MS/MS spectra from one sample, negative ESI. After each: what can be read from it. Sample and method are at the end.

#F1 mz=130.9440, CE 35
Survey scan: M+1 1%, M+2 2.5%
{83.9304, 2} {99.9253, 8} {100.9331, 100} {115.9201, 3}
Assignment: Likely inorganic or metal-containing ion. (p = 0.80). It comes off at 583 s.

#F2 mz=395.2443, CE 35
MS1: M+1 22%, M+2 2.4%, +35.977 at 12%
{85.0288, 1} {87.0446, 2}[C4H7O2-] {135.0655, 13}[C5H11O4-] {147.0654, 2}[C6H11O4-] {177.0759, 6}[C7H13O5-] {195.1019, 1} {205.1588, 4}[C14H21O- (C8H14O5 lost)] {233.1903, 1}[C16H25O- (C6H10O5 lost)]
{259.1698, 2}[C17H23O2- (C5H12O4 lost)] {277.1798, 25}[C17H25O3- (C5H10O3 lost)] {283.2421, 3}[C21H31- (CH4O6 lost)] {327.1796, 1} {327.2316, 5} {395.2423, 100}[precursor]
Assignment: [M-H]- of C22H36O6; best candidate, uncertain: CC(C)(C)c1cc(CCC(=O)OCC(CO)(CO)CO)cc(C(C)(C)C)c1O. (p = 0.64). It comes off at 583 s.
Possible structures for C22H36O6 [M-H]- (probability): CC(C)(C)c1cc(CCC(=O)OCC(CO)(CO)CO)cc(C(C)(C)C)c1O (0.64) | CCCCc1cc(CCC(=O)OCC(CO)(CO)CO)cc(CCCC)c1O (0.05) | something else (0.31)

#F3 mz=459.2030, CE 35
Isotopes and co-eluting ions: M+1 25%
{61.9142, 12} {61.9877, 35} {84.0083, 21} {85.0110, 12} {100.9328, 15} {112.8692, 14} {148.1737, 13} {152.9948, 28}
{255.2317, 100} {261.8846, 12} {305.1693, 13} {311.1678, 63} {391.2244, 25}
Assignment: Best ion formula, uncertain: C25H31O8-. This scan alone may not settle the call. Some main peaks are unassigned, so the spectrum may be mixed. It comes off at 583 s.

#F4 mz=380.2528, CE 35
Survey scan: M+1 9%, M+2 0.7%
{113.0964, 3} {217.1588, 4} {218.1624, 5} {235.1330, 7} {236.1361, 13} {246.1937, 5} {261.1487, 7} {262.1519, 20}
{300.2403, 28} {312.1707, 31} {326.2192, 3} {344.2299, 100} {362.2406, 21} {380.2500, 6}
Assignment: Ion formula C22H35O5-; adduct and structure open. What was isolated is the M+1 isotope of that ion. It comes off at 584 s.

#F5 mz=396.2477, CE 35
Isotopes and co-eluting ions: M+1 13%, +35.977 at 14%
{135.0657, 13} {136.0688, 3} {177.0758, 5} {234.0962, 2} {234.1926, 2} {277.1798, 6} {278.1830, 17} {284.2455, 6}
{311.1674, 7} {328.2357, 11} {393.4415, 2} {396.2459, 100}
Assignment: Ion formula C22H35O6-; adduct and structure open. What was isolated is the M+1 isotope of that ion. It comes off at 585 s.

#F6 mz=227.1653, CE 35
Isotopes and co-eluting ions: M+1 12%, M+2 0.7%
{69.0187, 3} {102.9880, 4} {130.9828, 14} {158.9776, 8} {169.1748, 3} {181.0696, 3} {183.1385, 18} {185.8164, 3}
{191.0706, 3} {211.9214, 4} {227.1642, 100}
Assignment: Best ion formula, uncertain: C13H23O3-. It comes off at 585 s.

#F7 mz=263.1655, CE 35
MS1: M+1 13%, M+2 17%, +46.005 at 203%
{62.9739, 2} {104.9284, 12} {124.9463, 2} {132.9337, 2} {160.0884, 5}[C11H12O-•] {162.1040, 6}[C11H14O-•] {182.9474, 2} {200.0698, 2}
{205.1590, 6}[C14H21O- (C2H2O2 lost)] {206.0949, 2}[C12H14O3-•] {219.1746, 11}[C15H23O- (CO2 lost)] {235.1695, 5}[C15H23O2- (CO lost)] {263.1642, 100}[precursor]
Assignment: Ion formula C16H23O3-; adduct and structure open. Possibly formed in the source. (p = 0.99). It comes off at 586 s.

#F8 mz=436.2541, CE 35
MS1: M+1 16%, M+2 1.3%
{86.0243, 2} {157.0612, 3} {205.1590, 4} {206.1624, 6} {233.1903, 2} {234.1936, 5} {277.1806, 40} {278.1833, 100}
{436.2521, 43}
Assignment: Likely formula C23H36N2O6 ([M-H]-, ion C23H35N2O6-). What was isolated is the M+1 isotope of that ion. (p = 0.90). It comes off at 587 s.

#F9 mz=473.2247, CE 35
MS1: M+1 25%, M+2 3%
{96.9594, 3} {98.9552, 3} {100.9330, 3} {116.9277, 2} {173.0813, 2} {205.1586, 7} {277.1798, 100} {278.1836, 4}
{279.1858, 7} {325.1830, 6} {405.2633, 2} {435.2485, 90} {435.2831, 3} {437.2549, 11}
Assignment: Likely formula C23H36N2O6 ([M+Cl]-, ion C23H36ClN2O6-). Class: Carboxylic acids and derivatives. What was isolated is the M+2 isotope of that ion. (p = 0.82). It comes off at 589 s.

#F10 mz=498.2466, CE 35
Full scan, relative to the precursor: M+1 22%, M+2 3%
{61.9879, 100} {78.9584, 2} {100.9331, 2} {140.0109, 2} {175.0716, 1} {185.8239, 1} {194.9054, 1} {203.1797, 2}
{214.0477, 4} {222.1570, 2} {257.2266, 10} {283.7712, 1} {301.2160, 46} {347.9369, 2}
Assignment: Best ion formula, uncertain: C26H35F3NO5-. This ion alone may not settle the call. (p = 0.52). It comes off at 589 s.

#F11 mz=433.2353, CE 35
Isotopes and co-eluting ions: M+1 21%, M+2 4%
{78.9585, 1} {86.0242, 5}[C3H4NO2-] {88.0399, 5}[C3H6NO2-] {152.9951, 5} {160.9760, 2} {175.0716, 20}[C6H11N2O4-] {175.1117, 1} {231.1745, 46}[C16H23O-]
{257.1537, 46}[C17H21O2- (C6H12N2O4 lost)] {275.1642, 12}[C17H23O3- (C6H10N2O3 lost)] {297.1518, 1} {318.2054, 1} {346.2007, 2}[C20H28NO4- (C3H5NO2 lost)] {433.2327, 100}[precursor]
Assignment: Best ion formula, uncertain: C23H33N2O6-. (p = 0.84). It comes off at 592 s.

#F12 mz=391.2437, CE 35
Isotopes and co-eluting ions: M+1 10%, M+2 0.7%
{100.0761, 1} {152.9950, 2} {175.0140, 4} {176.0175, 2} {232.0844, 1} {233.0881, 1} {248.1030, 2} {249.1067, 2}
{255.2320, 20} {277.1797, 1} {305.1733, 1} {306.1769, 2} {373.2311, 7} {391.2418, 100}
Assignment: Best ion formula, uncertain: C21H32N3O4-. What was isolated is the M+1 isotope of that ion. It comes off at 592 s.

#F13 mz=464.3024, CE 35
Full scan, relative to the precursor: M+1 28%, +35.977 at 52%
{74.0242, 11}[C2H4NO2-] {227.1642, 1}[C13H23O3-] {267.2321, 1}[C17H31O2- (C9H11NO4 lost)] {400.2845, 1}[C25H38NO3- (CH2O2 + H2O lost)] {402.2998, 3}[C25H40NO3- (CH2O3 lost)] {464.2999, 100}[precursor]
Assignment: [M-H]- of C26H43NO6; probably glycocholic acid, CC(CCC(=O)NCC(=O)O)C1CCC2C3C(O)CC4CC(O)CCC4(C)C3CC(O)C12C or a near isomer. Class: Steroids and steroid derivatives. (p = 0.84). It comes off at 594 s.
Possible structures for C26H43NO6 [M-H]- (probability): glycohyocholic acid, CC(CCC(=O)NCC(=O)O)C1CCC2C3C(O)C(O)C4CC(O)CCC4(C)C3CCC12C (0.16) | glycocholic acid, CC(CCC(=O)NCC(=O)O)C1CCC2C3C(O)CC4CC(O)CCC4(C)C3CC(O)C12C (0.15) | CC(CCC(=O)NCC(=O)O)C1CCC2C3(O)CCC4CC(O)CCC4(C)C3CC(O)C12C (0.03) | something else (0.66)

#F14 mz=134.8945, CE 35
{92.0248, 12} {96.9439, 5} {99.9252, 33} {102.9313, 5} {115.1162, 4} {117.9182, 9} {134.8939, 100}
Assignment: Likely inorganic or metal-containing ion. (p = 0.80). It comes off at 594 s.

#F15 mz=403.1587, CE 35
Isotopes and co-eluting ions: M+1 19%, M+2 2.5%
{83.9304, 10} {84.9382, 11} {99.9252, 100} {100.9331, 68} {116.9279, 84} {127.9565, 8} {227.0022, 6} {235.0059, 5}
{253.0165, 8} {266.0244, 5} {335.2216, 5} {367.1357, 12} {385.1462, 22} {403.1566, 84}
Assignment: Likely iron adduct ion: FeC18H34NO3Cl-. (p = 0.53). It comes off at 595 s.

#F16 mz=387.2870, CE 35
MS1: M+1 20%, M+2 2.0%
{55.0159, 11} {76.1087, 10} {91.9727, 10} {102.0555, 100}[C4H8NO2-] {153.9866, 11} {155.1065, 18}[C9H15O2-] {186.0615, 12} {274.9190, 10}
{295.2268, 46}[C18H31O3- (C2H8N2O2 lost)] {303.2310, 40} {331.2487, 14}[C18H35O5- (C2H4N2 lost)] {341.1087, 15}
Assignment: Best ion formula, uncertain: C20H39N2O5-. This scan alone may not settle the call. (p = 0.73). It comes off at 596 s.
Possible structures for C19H38N2O3 [M+HCOO]- (probability): Lauramidopropyl betaine, CCCCCCCCCCCC(=O)NCCC[N+](C)(C)CC(=O)[O-] (0.22) | something else (0.78)

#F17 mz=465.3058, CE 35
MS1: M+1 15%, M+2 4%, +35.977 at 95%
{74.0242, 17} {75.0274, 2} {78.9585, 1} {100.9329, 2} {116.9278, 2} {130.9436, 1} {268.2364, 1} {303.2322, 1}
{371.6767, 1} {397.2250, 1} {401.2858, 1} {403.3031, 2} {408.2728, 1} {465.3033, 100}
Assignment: [M-H]- of C26H43NO6; probably glycocholic acid, CC(CCC(=O)NCC(=O)O)C1CCC2C3C(O)CC4CC(O)CCC4(C)C3CC(O)C12C or a near isomer. Class: Steroids and steroid derivatives. What was isolated is the M+1 isotope of that ion. (p = 0.79). It comes off at 596 s.

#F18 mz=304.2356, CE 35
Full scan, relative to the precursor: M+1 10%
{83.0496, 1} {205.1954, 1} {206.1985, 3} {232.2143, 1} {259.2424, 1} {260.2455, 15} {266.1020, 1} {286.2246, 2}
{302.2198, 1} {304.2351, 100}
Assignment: Precursor loses H2O to 286.2246, CO2 to 260.2455. No formula scored well. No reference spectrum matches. It comes off at 597 s.

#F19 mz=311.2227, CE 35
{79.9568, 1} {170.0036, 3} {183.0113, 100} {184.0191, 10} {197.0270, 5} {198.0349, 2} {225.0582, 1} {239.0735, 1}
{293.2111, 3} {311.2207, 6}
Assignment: Ion formula C18H31O4-; adduct and structure open. The spectrum may be mixed. It comes off at 598 s.

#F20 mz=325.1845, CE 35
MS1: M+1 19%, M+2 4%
{170.0036, 1} {183.0113, 35}[C8H7O3S- (C10H22 lost)] {184.0191, 3} {197.0269, 2}[C9H9O3S- (C9H20 lost)] {198.0348, 1} {239.0740, 1} {279.2319, 2} {325.1831, 100}[precursor]
Assignment: [M-H]- of C18H30O3S; a weak lead is 4-dodecan-6-ylbenzenesulfonic acid, CCCCCCC(CCCCC)c1ccc(S(=O)(=O)O)cc1 or something close to it. Class: Benzene and substituted derivatives. (p = 0.52). It comes off at 598 s.
Possible structures for C18H30O3S [M-H]- (probability): 4-dodecan-3-ylbenzenesulfonic acid, CCCCCCCCCC(CC)c1ccc(S(=O)(=O)O)cc1 (0.30) | 4-dodecan-2-ylbenzenesulfonic acid, CCCCCCCCCCC(C)c1ccc(S(=O)(=O)O)cc1 (0.09) | 4-dodecan-6-ylbenzenesulfonic acid, CCCCCCC(CCCCC)c1ccc(S(=O)(=O)O)cc1 (0.03) | 4-(4,6,8-trimethylnonan-3-yl)benzenesulfonic acid, CCC(c1ccc(S(=O)(=O)O)cc1)C(C)CC(C)CC(C)C (0.03) | something else (0.55)

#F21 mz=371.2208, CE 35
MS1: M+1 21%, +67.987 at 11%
{205.1953, 3} {259.2420, 11}[C19H31- (C2HNaO4 lost)] {303.2316, 100}[C20H31O2- (CHNaO2 lost)] {371.2189, 27}[precursor]
Assignment: Probably FA 20:4, C20H32O2, as [M-H+HCOONa]-. This ion alone may not settle the call. (p = 0.83). It comes off at 599 s.

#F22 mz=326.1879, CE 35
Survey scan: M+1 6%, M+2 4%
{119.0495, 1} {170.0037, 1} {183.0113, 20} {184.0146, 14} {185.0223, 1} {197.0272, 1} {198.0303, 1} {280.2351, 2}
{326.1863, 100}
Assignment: Likely formula C18H30O3S ([M-H]-, ion C18H29O3S-). Class: Benzene and substituted derivatives. What was isolated is the M+1 isotope of that ion. (p = 0.93). It comes off at 599 s.

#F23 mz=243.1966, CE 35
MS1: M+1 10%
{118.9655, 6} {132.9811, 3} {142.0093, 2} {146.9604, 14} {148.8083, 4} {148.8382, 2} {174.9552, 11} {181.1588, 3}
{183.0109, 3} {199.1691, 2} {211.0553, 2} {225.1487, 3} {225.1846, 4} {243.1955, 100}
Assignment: Best ion formula, uncertain: C14H27O3-. It comes off at 600 s.

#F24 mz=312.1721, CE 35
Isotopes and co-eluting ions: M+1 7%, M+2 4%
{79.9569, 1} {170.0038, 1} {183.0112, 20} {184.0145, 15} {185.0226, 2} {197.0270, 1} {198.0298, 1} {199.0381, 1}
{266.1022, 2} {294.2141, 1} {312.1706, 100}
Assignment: Likely formula C17H28O3S ([M-H]-, ion C17H27O3S-). What was isolated is the M+1 isotope of that ion. (p = 0.93). It comes off at 601 s.

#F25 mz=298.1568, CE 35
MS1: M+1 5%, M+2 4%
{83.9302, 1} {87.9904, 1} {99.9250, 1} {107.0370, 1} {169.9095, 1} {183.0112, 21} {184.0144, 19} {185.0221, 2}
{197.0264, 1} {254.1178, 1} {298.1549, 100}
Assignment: Ion formula C16H25O3S-; adduct and structure open. What was isolated is the M+1 isotope of that ion. It comes off at 601 s.

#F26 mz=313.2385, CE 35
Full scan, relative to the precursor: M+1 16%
{91.0215, 10} {99.0809, 6}[C6H11O-] {127.1122, 3}[C8H15O- (C10H18O3 lost)] {129.0914, 7}[C7H13O2- (C11H20O2 lost)] {171.1020, 5}[C9H15O3- (C9H18O lost)] {183.1382, 16}[C11H19O2- (C7H14O2 lost)] {184.0145, 7} {185.0071, 32}
{185.0160, 6} {201.1124, 19}[C10H17O4- (C8H16 lost)] {269.0016, 10} {277.2162, 6}[C18H29O2- (2 H2O lost)] {295.2267, 16}[C18H31O3- (H2O lost)] {313.2372, 100}[precursor]
Assignment: Likely formula C18H34O4 ([M-H]-, ion C18H33O4-). (p = 0.99). It comes off at 602 s.
Possible structures for C18H34O4 [M-H]- (probability): 9-hydroxy-9-(5-pentyloxolan-2-yl)nonanoic acid, CCCCCC1CCC(C(O)CCCCCCCC(=O)O)O1 (0.21) | CCCCCC(O)C1CCC(CCCCCCCC(=O)O)O1 (in silico) (0.03) | something else (0.76)

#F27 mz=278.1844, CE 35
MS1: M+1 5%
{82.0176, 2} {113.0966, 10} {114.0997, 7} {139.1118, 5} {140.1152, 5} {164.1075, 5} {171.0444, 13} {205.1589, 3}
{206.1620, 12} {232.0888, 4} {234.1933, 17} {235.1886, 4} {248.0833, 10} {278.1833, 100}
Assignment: Ion formula C17H25O3-; adduct and structure open. What was isolated is the M+1 isotope of that ion. It comes off at 603 s.

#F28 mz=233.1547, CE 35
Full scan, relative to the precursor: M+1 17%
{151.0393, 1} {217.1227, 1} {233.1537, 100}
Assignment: Best ion formula, uncertain: C15H21O2-. It comes off at 604 s.

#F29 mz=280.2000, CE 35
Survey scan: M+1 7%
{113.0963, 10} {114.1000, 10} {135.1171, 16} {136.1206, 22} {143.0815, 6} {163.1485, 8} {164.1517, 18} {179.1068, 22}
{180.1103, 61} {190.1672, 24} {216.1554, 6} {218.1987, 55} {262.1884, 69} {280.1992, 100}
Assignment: Best ion formula, uncertain: C17H27O3-. What was isolated is the M+1 isotope of that ion. It comes off at 605 s.

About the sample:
Sample origin: Homo sapiens
MS platform: Thermo Fusion Tribrid Orbitrap
This injection: treatment: after FMT-AID; clinical group: ulcerative colitis; material: colon biopsy; chromatography: Reversed phase; ACQUITY UPLC CSH C18 (100 x 1 mm, 1.7 um); sample source: Biopsy
Data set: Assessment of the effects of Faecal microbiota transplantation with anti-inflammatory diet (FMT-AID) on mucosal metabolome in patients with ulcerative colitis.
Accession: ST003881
